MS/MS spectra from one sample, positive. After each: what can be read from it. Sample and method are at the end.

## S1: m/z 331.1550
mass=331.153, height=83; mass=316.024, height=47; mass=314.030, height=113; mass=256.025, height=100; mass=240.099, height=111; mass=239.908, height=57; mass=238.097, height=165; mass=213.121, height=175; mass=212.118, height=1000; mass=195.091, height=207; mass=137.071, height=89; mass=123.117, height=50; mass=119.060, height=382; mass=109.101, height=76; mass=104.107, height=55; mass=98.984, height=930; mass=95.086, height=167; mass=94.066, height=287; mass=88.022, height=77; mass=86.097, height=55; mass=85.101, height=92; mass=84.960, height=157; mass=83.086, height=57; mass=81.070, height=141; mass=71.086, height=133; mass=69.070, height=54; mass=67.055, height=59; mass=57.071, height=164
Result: Tentative composition C20H19N4O+. Class: Benzene and substituted derivatives. tR 1958 s.
Chance of each structure for C20H18N4O [M+H]+: 1-(N,N'-diphenylcarbamimidoyl)-3-phenylurea, O=C(NC(=Nc1ccccc1)Nc1ccccc1)Nc1ccccc1 0.33; none of these 0.67
Peak formulas, by exact mass: 57.071 C4H9+; 67.055 C5H7+; 69.070 C5H9+; 71.086 C5H11+; 81.070 C6H9+; 83.086 C6H11+; 94.066 C6H8N+; 95.086 C7H11+; 109.101 C8H13+; 119.060 C7H7N2+; 137.071 C7H9N2O+ (loss of C13H10N2); 195.091 C13H11N2+ (loss of C7H8N2O); 212.118 C13H14N3+ (loss of C7H5NO); 238.097 C14H12N3O+ (loss of C6H7N); 331.153 C20H19N4O+ precursor

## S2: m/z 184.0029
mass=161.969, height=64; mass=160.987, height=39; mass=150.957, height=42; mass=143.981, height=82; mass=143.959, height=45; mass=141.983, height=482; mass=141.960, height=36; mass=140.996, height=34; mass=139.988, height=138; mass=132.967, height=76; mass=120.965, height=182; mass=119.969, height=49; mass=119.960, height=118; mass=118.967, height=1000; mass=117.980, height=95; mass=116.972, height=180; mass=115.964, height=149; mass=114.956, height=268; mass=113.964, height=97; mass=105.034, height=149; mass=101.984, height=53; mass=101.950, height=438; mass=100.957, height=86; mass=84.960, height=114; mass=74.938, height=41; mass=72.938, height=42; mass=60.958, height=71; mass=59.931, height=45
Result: Reads as inorganic or metal-containing ion. tR 1954 s.

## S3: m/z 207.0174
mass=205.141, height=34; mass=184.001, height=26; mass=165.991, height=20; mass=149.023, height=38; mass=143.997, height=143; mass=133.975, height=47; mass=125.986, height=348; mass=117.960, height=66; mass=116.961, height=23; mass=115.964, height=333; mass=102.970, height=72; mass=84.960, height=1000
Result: Reads as inorganic or metal-containing ion. tR 1959 s.

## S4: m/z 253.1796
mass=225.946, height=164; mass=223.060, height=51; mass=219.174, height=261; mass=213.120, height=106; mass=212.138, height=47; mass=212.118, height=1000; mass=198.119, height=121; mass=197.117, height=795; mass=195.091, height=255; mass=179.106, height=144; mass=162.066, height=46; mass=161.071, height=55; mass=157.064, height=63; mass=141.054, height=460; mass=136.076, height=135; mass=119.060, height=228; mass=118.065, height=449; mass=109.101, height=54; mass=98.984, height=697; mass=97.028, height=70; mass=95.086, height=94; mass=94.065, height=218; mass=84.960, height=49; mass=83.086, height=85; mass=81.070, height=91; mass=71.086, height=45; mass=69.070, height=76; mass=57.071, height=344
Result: Ion C15H25O3+, likely [M+H]+ of C15H24O3; structure open. Some main peaks are unassigned, so the spectrum may be mixed. tR 1966 s.

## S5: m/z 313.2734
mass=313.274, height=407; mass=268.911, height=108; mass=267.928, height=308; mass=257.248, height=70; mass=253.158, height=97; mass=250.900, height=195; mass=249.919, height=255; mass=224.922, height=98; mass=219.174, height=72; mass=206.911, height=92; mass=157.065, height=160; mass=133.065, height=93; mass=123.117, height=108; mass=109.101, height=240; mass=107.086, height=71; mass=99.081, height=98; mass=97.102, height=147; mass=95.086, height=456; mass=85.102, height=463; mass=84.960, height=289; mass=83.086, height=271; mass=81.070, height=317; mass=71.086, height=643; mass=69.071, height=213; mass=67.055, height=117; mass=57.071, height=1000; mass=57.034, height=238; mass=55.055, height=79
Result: Probably MG 16:0, C19H38O4, as [M+H-H2O]+. tR 1956 s.
Peak formulas, by exact mass: 55.055 C4H7+; 57.034 C3H5O+; 57.071 C4H9+; 67.055 C5H7+; 69.071 C5H9+; 71.086 C5H11+; 81.070 C6H9+; 83.086 C6H11+; 85.102 C6H13+; 95.086 C7H11+; 97.102 C7H13+; 99.081 C6H11O+; 107.086 C8H11+; 109.101 C8H13+; 123.117 C9H15+ (loss of C10H22O3); 257.248 C16H33O2+ (loss of C3H4O); 313.274 C19H37O3+ precursor

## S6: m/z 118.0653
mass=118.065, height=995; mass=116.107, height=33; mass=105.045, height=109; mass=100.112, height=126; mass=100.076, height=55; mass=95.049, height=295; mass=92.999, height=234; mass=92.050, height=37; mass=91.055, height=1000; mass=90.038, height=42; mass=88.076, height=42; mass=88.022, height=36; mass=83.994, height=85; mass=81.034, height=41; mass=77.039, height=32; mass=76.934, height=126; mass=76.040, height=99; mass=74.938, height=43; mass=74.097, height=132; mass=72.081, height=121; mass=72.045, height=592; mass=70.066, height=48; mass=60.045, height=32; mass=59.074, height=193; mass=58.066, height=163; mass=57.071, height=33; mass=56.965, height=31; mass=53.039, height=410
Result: Ion formula C8H8N+; adduct and structure open. tR 1959 s.

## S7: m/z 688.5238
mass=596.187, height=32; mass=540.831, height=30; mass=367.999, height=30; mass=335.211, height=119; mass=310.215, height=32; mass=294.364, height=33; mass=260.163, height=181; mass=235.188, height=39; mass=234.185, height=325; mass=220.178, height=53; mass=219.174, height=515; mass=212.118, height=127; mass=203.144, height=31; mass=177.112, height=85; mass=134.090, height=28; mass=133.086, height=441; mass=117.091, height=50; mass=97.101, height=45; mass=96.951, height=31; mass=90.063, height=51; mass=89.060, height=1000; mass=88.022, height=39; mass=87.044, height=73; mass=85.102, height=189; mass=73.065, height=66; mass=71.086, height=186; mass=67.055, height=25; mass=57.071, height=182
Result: Fragments with one fitting formula: 133.086 C6H13O3+, 117.091 C6H13O2+, 89.060 C4H9O2+, 87.044 C4H7O2+, 85.102 C6H13+, 73.065 C4H9O+, 71.086 C5H11+. No formula scored well. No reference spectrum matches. tR 1955 s.

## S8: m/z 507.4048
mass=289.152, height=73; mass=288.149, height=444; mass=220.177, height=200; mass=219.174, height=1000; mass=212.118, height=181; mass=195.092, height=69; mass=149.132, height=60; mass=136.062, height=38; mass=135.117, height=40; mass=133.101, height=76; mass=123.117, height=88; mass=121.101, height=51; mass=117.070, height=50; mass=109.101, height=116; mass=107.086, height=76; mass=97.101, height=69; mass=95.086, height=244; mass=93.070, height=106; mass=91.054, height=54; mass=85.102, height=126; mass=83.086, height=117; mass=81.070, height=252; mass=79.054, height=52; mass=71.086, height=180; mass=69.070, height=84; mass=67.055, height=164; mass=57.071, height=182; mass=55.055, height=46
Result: Fragments with one fitting formula: 133.101 C10H13+, 123.117 C9H15+, 121.101 C9H13+, 109.101 C8H13+, 107.086 C8H11+, 97.101 C7H13+, 95.086 C7H11+, 93.070 C7H9+, 91.054 C7H7+, 85.102 C6H13+, 83.086 C6H11+, 81.070 C6H9+, 79.054 C6H7+, 69.070 C5H9+. No formula scored well. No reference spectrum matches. tR 1957 s.

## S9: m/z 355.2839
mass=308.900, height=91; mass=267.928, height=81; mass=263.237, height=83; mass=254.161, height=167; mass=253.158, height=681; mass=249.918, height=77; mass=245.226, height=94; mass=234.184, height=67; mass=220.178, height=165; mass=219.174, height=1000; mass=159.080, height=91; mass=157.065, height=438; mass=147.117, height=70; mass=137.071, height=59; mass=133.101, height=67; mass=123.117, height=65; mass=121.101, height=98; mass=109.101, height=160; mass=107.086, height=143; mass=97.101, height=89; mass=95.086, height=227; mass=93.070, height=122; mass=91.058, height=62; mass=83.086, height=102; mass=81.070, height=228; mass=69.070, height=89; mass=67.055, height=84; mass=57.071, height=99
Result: Ion C21H39O4+, likely [M+H]+ of C21H38O4; structure open. Some main peaks are unassigned, so the spectrum may be mixed. tR 1975 s.

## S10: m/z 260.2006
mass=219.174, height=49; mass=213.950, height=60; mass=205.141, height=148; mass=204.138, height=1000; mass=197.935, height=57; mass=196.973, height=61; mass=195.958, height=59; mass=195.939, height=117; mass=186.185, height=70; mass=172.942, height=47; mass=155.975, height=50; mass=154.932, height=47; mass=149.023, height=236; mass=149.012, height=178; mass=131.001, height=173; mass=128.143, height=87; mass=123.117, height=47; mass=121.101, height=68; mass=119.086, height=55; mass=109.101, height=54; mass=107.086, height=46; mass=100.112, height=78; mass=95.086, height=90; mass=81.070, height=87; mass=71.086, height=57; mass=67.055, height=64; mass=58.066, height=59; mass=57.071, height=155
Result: Ion C17H26NO+, likely [M+H]+ of C17H25NO; structure open. tR 1961 s.
Peak formulas, by exact mass: 57.071 C4H9+; 58.066 C3H8N+; 67.055 C5H7+ (loss of C12H19NO); 71.086 C5H11+ (loss of C12H15NO); 81.070 C6H9+ (loss of C11H17NO); 95.086 C7H11+ (loss of C10H15NO); 100.112 C6H14N+ (loss of C11H12O); 107.086 C8H11+ (loss of C9H15NO); 109.101 C8H13+ (loss of C9H13NO); 119.086 C9H11+ (loss of C8H15NO); 121.101 C9H13+ (loss of C8H13NO); 123.117 C9H15+ (loss of C8H11NO); 128.143 C8H18N+ (loss of C9H8O); 204.138 C13H18NO+ (loss of C4H8); 219.174 C15H23O+ (loss of C2H3N)

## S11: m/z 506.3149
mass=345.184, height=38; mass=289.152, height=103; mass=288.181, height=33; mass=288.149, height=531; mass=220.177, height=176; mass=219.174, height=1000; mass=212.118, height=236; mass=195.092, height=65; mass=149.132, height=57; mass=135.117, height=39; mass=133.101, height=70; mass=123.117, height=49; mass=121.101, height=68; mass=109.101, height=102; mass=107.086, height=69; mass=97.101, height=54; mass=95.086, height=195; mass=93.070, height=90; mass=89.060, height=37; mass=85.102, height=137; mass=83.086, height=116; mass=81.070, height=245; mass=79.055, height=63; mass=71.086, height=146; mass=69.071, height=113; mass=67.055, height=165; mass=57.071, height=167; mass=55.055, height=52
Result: Fragments with one fitting formula: 149.132 C11H17+, 133.101 C10H13+, 121.101 C9H13+, 109.101 C8H13+, 107.086 C8H11+, 97.101 C7H13+, 95.086 C7H11+, 93.070 C7H9+, 85.102 C6H13+, 83.086 C6H11+, 81.070 C6H9+, 79.055 C6H7+. No formula scored well. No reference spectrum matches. tR 1958 s.

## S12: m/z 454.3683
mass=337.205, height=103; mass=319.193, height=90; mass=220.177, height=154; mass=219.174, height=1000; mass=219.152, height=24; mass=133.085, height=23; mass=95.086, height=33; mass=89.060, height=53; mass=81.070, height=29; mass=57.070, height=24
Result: Tentative composition C30H48NO2+. tR 1972 s.
Peak formulas, by exact mass: 219.174 C15H23O+

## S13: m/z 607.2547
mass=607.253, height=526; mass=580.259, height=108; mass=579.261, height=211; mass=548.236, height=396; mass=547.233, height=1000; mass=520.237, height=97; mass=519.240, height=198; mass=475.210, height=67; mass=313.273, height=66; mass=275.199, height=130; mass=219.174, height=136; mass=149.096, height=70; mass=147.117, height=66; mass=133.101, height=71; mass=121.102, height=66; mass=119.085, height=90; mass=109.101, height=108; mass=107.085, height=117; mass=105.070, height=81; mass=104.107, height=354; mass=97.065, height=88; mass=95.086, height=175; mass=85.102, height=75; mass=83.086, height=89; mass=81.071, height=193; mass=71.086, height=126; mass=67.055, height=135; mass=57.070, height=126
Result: Ion C35H35N4O6+, likely [M+H]+ of C35H34N4O6; structure open. tR 1956 s.
Peak formulas, by exact mass: 57.070 C4H9+; 67.055 C5H7+; 71.086 C5H11+; 81.071 C6H9+; 83.086 C6H11+; 85.102 C6H13+; 95.086 C7H11+; 97.065 C6H9O+; 104.107 C5H14NO+; 105.070 C8H9+; 107.085 C8H11+; 109.101 C8H13+; 119.085 C9H11+; 121.102 C9H13+; 133.101 C10H13+; 147.117 C11H15+; 149.096 C10H13O+; 219.174 C15H23O+; 275.199 C16H25N3O+•; 519.240 C32H31N4O3+ (loss of C3H4O3); 547.233 C33H31N4O4+ (loss of C2H4O2); 579.261 C34H35N4O5+ (loss of CO); 607.253 C35H35N4O6+ precursor

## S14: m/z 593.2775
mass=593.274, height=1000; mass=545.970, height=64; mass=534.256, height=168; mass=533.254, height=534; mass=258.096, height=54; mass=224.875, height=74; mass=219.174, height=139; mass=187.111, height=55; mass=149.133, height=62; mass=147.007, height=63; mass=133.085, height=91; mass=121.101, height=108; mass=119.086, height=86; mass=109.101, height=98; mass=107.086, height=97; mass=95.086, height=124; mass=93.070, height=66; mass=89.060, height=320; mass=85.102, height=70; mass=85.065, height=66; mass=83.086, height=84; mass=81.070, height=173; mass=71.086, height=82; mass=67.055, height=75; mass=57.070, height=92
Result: Fragments with one fitting formula: 149.133 C11H17+, 121.101 C9H13+, 119.086 C9H11+, 109.101 C8H13+, 107.086 C8H11+, 95.086 C7H11+, 93.070 C7H9+, 89.060 C4H9O2+, 85.102 C6H13+, 85.065 C5H9O+, 83.086 C6H11+, 81.070 C6H9+, 67.055 C5H7+, 57.070 C4H9+. No formula scored well. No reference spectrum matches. tR 1955 s.

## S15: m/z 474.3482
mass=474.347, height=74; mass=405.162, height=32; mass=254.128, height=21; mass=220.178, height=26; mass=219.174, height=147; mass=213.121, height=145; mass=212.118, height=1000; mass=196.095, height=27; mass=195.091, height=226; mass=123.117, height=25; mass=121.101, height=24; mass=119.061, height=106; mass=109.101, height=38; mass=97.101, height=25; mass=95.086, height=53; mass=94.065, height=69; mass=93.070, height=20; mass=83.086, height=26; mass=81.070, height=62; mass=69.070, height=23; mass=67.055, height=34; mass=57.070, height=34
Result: Fragments with one fitting formula: 119.061 C7H7N2+, 95.086 C7H11+, 94.065 C6H8N+, 81.070 C6H9+. No formula scored well. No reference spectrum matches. tR 1956 s.

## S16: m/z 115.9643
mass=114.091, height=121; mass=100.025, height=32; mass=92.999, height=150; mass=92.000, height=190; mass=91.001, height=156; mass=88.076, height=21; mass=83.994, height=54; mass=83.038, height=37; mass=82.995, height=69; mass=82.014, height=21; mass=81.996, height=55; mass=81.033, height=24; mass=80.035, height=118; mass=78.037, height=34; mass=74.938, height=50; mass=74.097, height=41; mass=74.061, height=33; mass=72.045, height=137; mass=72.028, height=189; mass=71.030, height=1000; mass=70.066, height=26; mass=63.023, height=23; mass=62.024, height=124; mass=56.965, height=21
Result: No formula scored well. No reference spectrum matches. tR 1959 s.

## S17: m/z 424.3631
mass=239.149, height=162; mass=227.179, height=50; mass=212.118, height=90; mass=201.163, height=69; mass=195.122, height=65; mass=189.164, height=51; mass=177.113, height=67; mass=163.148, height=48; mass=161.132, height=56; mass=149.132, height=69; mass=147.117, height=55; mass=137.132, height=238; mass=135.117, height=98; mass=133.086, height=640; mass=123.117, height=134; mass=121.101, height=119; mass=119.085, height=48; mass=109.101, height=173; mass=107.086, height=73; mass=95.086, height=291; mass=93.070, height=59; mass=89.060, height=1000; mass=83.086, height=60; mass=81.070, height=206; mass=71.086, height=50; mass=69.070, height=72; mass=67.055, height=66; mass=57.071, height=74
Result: Likely Laureth-5, CCCCCCCCCCCCOCCOCCOCCOCCOCCO or a close isomer (C22H46O6, [M+NH4]+). tR 1975 s.
Chance of each structure for C22H46O6 [M+NH4]+: Laureth-5, CCCCCCCCCCCCOCCOCCOCCOCCOCCO 0.25; CCCCCCC(C)CCCCOCCOCCOCCOCCOCCO 0.03; CCCCCCCCC(C)CCOCCOCCOCCOCCOCCO 0.03; none of these 0.69
Peak formulas, by exact mass: 57.071 C4H9+; 67.055 C5H7+; 69.070 C5H9+; 71.086 C5H11+; 81.070 C6H9+; 83.086 C6H11+; 93.070 C7H9+; 95.086 C7H11+; 107.086 C8H11+; 109.101 C8H13+; 119.085 C9H11+; 121.101 C9H13+; 123.117 C9H15+; 135.117 C10H15+; 137.132 C10H17+; 147.117 C11H15+; 149.132 C11H17+; 161.132 C12H17+; 163.148 C12H19+; 189.164 C14H21+; 195.122 C8H19O5+; 239.149 C10H23O6+ (loss of C12H27N)

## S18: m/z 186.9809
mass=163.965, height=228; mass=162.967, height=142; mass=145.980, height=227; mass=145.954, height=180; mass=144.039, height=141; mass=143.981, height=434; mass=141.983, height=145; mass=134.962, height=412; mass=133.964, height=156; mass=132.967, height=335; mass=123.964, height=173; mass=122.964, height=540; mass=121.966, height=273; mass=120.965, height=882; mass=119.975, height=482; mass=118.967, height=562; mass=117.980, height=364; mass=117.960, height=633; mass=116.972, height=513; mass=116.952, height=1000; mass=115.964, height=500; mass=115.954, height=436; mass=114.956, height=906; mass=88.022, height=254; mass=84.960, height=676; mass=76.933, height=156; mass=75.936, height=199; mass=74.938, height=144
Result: Reads as inorganic or metal-containing ion. tR 1957 s.

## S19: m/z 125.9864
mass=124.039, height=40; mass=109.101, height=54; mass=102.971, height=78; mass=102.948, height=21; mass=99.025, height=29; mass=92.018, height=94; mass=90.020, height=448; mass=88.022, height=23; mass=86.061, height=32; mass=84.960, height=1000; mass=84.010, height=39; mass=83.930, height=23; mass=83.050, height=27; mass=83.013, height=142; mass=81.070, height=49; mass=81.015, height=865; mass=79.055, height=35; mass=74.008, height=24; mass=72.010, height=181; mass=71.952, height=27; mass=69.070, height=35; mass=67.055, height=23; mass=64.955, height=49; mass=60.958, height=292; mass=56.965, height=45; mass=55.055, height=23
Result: No formula scored well. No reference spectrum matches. tR 1956 s.

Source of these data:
Species: Nelumbo nucifera
Acquired on: Q Exactive
Study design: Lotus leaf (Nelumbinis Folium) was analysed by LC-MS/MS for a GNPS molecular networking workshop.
Sample: method: Q Exactive; material: leaf
Data set: Workshop molecular network
